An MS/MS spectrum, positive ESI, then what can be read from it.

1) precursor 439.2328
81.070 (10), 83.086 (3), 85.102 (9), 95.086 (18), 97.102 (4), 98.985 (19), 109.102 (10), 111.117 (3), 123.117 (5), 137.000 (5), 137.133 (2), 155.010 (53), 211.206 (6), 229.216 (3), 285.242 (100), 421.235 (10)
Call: Ion formula probably C23H35O8+. A better scan would help confirm this. Elutes at 589 s.

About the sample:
Source given for the study: environmental samples
Mass spectrometer: Q Exactive
Preparation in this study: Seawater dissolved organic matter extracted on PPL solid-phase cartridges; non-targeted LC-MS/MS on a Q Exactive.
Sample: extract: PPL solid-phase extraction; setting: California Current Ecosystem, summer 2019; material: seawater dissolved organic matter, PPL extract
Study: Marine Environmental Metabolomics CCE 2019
